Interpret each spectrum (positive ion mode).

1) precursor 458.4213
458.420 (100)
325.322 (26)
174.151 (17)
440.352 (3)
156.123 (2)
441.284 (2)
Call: Ion formula C27H56NO4+; adduct and structure open. A better scan would help confirm this. Elutes at 14.5 min.

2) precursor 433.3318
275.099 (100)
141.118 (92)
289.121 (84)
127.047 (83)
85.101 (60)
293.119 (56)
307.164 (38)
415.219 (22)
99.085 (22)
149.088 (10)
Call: Ion formula probably C27H45O4+. A better scan would help confirm this. Some main peaks are unassigned, so the spectrum may be mixed. Elutes at 13.9 min.

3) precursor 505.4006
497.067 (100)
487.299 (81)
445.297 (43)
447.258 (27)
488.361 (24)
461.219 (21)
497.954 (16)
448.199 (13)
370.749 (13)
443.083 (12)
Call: Ion formula probably C30H53N2O4+. A better scan would help confirm this. Some main peaks are unassigned, so the spectrum may be mixed. Elutes at 15.1 min.

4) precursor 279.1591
149.024 (100) C8H5O3+
279.158 (21) precursor
Call: Tentatively Dibutyl phthalate, CCCCOC(=O)c1ccccc1C(=O)OCCCC or a related isomer (C16H22O4, [M+H]+). (p = 0.50). Elutes at 14.3 min.
Ranked candidates for C16H22O4 [M+H]+: Dibutyl phthalate, CCCCOC(=O)c1ccccc1C(=O)OCCCC, p=50% | Diisobutyl phthalate, CC(C)COC(=O)c1ccccc1C(=O)OCC(C)C, p=7% | MEHP, CCCCC(CC)COC(=O)c1ccccc1C(=O)O, p=5% | something else, p=38%

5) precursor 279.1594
149.024 (100) C8H5O3+
279.158 (22) precursor
Call: Tentatively Dibutyl phthalate, CCCCOC(=O)c1ccccc1C(=O)OCCCC or a related isomer (C16H22O4, [M+H]+). (p = 0.51). Elutes at 15.1 min.
Ranked candidates for C16H22O4 [M+H]+: Dibutyl phthalate, CCCCOC(=O)c1ccccc1C(=O)OCCCC, p=51% | Diisobutyl phthalate, CC(C)COC(=O)c1ccccc1C(=O)OCC(C)C, p=7% | MEHP, CCCCC(CC)COC(=O)c1ccccc1C(=O)O, p=5% | something else, p=37%

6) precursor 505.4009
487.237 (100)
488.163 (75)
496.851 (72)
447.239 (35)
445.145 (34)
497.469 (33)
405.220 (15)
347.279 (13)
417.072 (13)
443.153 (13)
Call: Ion formula probably C30H53N2O4+. A better scan would help confirm this. Some main peaks are unassigned, so the spectrum may be mixed. Elutes at 14.7 min.

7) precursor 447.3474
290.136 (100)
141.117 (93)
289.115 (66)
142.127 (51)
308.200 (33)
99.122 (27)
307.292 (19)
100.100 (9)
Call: Ion formula C28H47O4+; adduct and structure open. A better scan would help confirm this. Some main peaks are unassigned, so the spectrum may be mixed. Elutes at 15.2 min.

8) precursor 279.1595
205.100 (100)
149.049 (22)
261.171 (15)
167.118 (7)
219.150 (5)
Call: Ion formula C16H23O4+; adduct and structure open. A better scan would help confirm this. Elutes at 14.0 min.

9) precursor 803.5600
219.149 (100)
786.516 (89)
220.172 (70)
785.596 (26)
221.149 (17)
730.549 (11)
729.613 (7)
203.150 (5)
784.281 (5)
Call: Ion formula probably C48H73N4O6+. What was isolated is the M+2 isotope of that ion. Elutes at 14.3 min.

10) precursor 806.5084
806.510 (100) precursor
370.175 (34) C18H25N3NaO4+
588.343 (22)
152.007 (10) C3H3N3NaO3+
241.157 (7) C15H22NaO+
219.175 (7) C15H23O+
589.346 (5)
371.178 (4)
Call: Tentatively CC(C)Cc1cc(Cn2c(=O)n(Cc3cc(CC(C)C)c(O)c(C(C)(C)C)c3)c(=O)n(Cc3cc(CC(C)C)c(O)c(C(C)(C)C)c3)c2=O)cc(C(C)(C)C)c1O or a related isomer (C48H69N3O6, [M+Na]+). (p = 0.50). Elutes at 14.1 min.
Ranked candidates for C48H69N3O6 [M+Na]+: Irganox 3114, CC(C)(C)c1cc(Cn2c(=O)n(Cc3cc(C(C)(C)C)c(O)c(C(C)(C)C)c3)c(=O)n(Cc3cc(C(C)(C)C)c(O)c(C(C)(C)C)c3)c2=O)cc(C(C)(C)C)c1O, p=30% | CC(C)Cc1cc(Cn2c(=O)n(Cc3cc(CC(C)C)c(O)c(C(C)(C)C)c3)c(=O)n(Cc3cc(CC(C)C)c(O)c(C(C)(C)C)c3)c2=O)cc(C(C)(C)C)c1O, p=3% | something else, p=67%

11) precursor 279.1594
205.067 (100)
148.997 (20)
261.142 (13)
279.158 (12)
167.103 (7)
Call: Ion formula C16H23O4+; adduct and structure open. A better scan would help confirm this. Some main peaks are unassigned, so the spectrum may be mixed. Elutes at 15.1 min.

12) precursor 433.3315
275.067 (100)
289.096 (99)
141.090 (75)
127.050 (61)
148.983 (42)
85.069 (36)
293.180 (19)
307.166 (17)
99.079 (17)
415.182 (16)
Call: Ion formula probably C27H45O4+. A better scan would help confirm this. Some main peaks are unassigned, so the spectrum may be mixed. Elutes at 15.1 min.

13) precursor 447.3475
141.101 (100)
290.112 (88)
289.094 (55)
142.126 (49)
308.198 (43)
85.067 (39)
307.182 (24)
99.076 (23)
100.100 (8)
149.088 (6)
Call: Ion formula probably C28H47O4+. A better scan would help confirm this. Some main peaks are unassigned, so the spectrum may be mixed. Elutes at 15.1 min.

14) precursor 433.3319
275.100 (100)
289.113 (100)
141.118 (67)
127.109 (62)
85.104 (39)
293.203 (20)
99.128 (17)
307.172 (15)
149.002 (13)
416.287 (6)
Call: Ion formula C27H45O4+; adduct and structure open. A better scan would help confirm this. Some main peaks are unassigned, so the spectrum may be mixed. Elutes at 14.6 min.

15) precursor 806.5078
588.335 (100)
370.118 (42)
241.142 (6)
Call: Ion formula probably C48H69N3NaO6+. A better scan would help confirm this. Elutes at 14.2 min.

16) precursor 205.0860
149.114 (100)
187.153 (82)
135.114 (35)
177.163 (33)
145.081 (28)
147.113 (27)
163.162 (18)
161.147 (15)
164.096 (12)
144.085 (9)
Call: Ion formula probably C12H13O3+. A better scan would help confirm this. Some main peaks are unassigned, so the spectrum may be mixed. Elutes at 14.9 min.

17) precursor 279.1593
149.024 (100) C8H5O3+
279.158 (14) precursor
191.105 (4)
Call: Tentatively Dibutyl phthalate, CCCCOC(=O)c1ccccc1C(=O)OCCCC or a related isomer (C16H22O4, [M+H]+). (p = 0.51). Elutes at 14.9 min.
Ranked candidates for C16H22O4 [M+H]+: Dibutyl phthalate, CCCCOC(=O)c1ccccc1C(=O)OCCCC, p=51% | Diisobutyl phthalate, CC(C)COC(=O)c1ccccc1C(=O)OCC(C)C, p=7% | MEHP, CCCCC(CC)COC(=O)c1ccccc1C(=O)O, p=5% | something else, p=37%

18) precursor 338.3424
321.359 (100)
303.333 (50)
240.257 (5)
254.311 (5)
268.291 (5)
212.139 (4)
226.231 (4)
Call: Ion formula probably C22H44NO+. A better scan would help confirm this. Some main peaks are unassigned, so the spectrum may be mixed. Elutes at 14.0 min.

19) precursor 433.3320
149.024 (100) C8H5O3+
98.984 (21)
Call: Ion formula probably C27H45O4+. (p = 0.58). Elutes at 15.0 min.
Ranked candidates for C27H44O4 [M+H]+: 2-O-decyl 1-O-nonyl benzene-1,2-dicarboxylate, CCCCCCCCCCOC(=O)c1ccccc1C(=O)OCCCCCCCCC, p=16% | something else, p=84%

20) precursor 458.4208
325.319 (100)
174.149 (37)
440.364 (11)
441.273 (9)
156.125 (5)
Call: Ion formula C27H56NO4+; adduct and structure open. A better scan would help confirm this. Elutes at 14.8 min.

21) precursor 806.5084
588.386 (100) C41H50NO2+
370.177 (43)
241.220 (6)
Call: C48H69N3NaO6+; most likely C48H69N3O6 as [M+Na]+. No structure assigned. A better scan would help confirm this. (p = 0.75). Elutes at 14.1 min.
Ranked candidates for C48H69N3O6 [M+Na]+: Irganox 3114, CC(C)(C)c1cc(Cn2c(=O)n(Cc3cc(C(C)(C)C)c(O)c(C(C)(C)C)c3)c(=O)n(Cc3cc(C(C)(C)C)c(O)c(C(C)(C)C)c3)c2=O)cc(C(C)(C)C)c1O, p=30% | something else, p=70%

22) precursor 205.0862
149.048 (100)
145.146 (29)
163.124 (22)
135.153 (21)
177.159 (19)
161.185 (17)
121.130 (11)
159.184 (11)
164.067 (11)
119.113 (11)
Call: Ion formula C12H13O3+; adduct and structure open. A better scan would help confirm this. Some main peaks are unassigned, so the spectrum may be mixed. Elutes at 13.9 min.

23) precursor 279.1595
149.024 (100) C8H5O3+
279.158 (20) precursor
Call: Tentatively Dibutyl phthalate, CCCCOC(=O)c1ccccc1C(=O)OCCCC or a related isomer (C16H22O4, [M+H]+). Likely class: Benzene and substituted derivatives. (p = 0.55). Elutes at 14.0 min.
Ranked candidates for C16H22O4 [M+H]+: Dibutyl phthalate, CCCCOC(=O)c1ccccc1C(=O)OCCCC, p=38% | Octyl hydrogen phthalate, CCCCCCCCOC(=O)c1ccccc1C(=O)O, p=6% | Diisobutyl phthalate, CC(C)COC(=O)c1ccccc1C(=O)OCC(C)C, p=5% | something else, p=51%

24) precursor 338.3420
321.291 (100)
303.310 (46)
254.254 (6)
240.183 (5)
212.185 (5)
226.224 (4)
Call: Ion formula C22H44NO+; adduct and structure open. A better scan would help confirm this. Some main peaks are unassigned, so the spectrum may be mixed. Elutes at 14.4 min.

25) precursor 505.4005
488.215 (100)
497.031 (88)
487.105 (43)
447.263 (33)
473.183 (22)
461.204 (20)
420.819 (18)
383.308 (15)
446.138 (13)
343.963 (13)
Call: Ion formula probably C30H53N2O4+. A better scan would help confirm this. Some main peaks are unassigned, so the spectrum may be mixed. Elutes at 15.2 min.

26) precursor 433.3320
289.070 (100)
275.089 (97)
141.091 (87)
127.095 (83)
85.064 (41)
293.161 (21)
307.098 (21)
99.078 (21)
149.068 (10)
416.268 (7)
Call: Ion formula probably C27H45O4+. A better scan would help confirm this. Some main peaks are unassigned, so the spectrum may be mixed. Elutes at 14.4 min.

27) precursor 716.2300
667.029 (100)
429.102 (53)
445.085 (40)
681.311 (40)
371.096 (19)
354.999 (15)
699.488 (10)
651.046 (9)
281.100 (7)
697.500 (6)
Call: Likely siloxane background ion. A better scan would help confirm this. (p = 0.93). Elutes at 15.1 min.

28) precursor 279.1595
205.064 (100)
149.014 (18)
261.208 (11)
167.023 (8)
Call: Ion formula C16H23O4+; adduct and structure open. A better scan would help confirm this. Some main peaks are unassigned, so the spectrum may be mixed. Elutes at 14.5 min.

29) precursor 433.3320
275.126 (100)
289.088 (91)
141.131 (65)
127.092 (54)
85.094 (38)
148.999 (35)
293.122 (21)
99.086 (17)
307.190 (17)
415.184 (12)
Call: Ion formula probably C27H45O4+. A better scan would help confirm this. Some main peaks are unassigned, so the spectrum may be mixed. Elutes at 15.0 min.

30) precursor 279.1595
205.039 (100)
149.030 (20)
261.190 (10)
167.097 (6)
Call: Ion formula C16H23O4+; adduct and structure open. A better scan would help confirm this. Some main peaks are unassigned, so the spectrum may be mixed. Elutes at 14.6 min.

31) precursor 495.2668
439.204 (100) C26H32O4P+ (loss of C4H8)
383.141 (78) C22H24O4P+
327.079 (22) C18H16O4P+
Call: [M+H]+ of C30H39O4P; best candidate, uncertain: tris(4-tert-butylphenyl) phosphate, CC(C)(C)c1ccc(OP(=O)(Oc2ccc(C(C)(C)C)cc2)Oc2ccc(C(C)(C)C)cc2)cc1. Likely class: Organic phosphoric acids and derivatives. (p = 0.53). Elutes at 15.0 min.
Ranked candidates for C30H39O4P [M+H]+: tris(4-tert-butylphenyl) phosphate, CC(C)(C)c1ccc(OP(=O)(Oc2ccc(C(C)(C)C)cc2)Oc2ccc(C(C)(C)C)cc2)cc1, p=53% | Tris(tert-butylphenyl) phosphate, CC(C)(C)c1ccccc1OP(=O)(Oc1ccccc1C(C)(C)C)Oc1ccccc1C(C)(C)C, p=9% | tris[4-(2-methylpropyl)phenyl] phosphate, CC(C)Cc1ccc(OP(=O)(Oc2ccc(CC(C)C)cc2)Oc2ccc(CC(C)C)cc2)cc1, p=6% | something else, p=32%

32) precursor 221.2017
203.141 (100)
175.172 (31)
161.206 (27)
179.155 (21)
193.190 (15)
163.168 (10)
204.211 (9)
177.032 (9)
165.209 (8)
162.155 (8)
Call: Precursor loses C3H6 to 179.155. Elutes at 14.7 min.

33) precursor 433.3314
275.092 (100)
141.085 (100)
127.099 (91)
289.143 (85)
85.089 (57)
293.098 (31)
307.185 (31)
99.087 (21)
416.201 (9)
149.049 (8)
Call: Ion formula probably C27H45O4+. A better scan would help confirm this. Some main peaks are unassigned, so the spectrum may be mixed. Elutes at 14.1 min.

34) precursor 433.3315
149.024 (100) C8H5O3+
98.984 (29)
Call: Ion formula probably C27H45O4+. (p = 0.58). Elutes at 15.1 min.
Ranked candidates for C27H44O4 [M+H]+: 2-O-decyl 1-O-nonyl benzene-1,2-dicarboxylate, CCCCCCCCCCOC(=O)c1ccccc1C(=O)OCCCCCCCCC, p=16% | something else, p=84%

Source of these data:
Instrument: LTQ Velos ETD
This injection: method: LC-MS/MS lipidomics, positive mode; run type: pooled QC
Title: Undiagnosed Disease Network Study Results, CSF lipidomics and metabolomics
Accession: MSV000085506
